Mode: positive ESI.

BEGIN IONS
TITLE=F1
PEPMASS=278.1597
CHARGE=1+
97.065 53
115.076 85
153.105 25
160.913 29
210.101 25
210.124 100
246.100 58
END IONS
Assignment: The ion is C12H24NO6+. A better scan would help confirm this. tR 0.6 min. Energy setting: 30.

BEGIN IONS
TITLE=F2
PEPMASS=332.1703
88.112 94 C5H14N+
102.128 100 C6H16N+
113.060 50 C6H9O2+
123.080 46 C8H11O+
169.086 87 C9H13O3+ (loss of C6H13NO4)
198.123 38
END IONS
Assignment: Ion formula probably C15H26NO7+. A better scan would help confirm this. Estimated probability 0.69. The spectrum may be mixed. tR 0.6 min. Energy setting: 30.

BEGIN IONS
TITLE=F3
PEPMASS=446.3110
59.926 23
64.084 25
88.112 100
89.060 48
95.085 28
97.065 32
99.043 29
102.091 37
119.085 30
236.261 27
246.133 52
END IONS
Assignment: Ranked ion formulas (unconfirmed): C23H44NO7+ (78% of fragment height). If right, neutral C23H43NO7, [M+H]+. If C23H44NO7+: main product ions: 246.133 C11H20NO5+, 119.085 C9H11+, 102.091 C5H12NO+, 99.043 C5H7O2+, 97.065 C6H9O+, 95.085 C7H11+, 89.060 C4H9O2+, 88.112 C5H14N+. The spectrum may be mixed. tR 0.6 min. Energy setting: 30.

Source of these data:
Sample origin: Caenorhabditis elegans
MS platform: Thermo Orbitrap ID-X Tribrid
Run details: material: whole worms (day 1 adults); genotype: osm-8(dr170) ptr-23(dr180) double mutant; medium: NGM plates with OP50, 51 mM NaCl; method: positive mode lipidomics, C18; time: day 1 adult; chromatography: Reversed phase; Thermo Accucore Vanquish C18+ UHPLC (100 x 2.1mm, 1.5um)
Dataset: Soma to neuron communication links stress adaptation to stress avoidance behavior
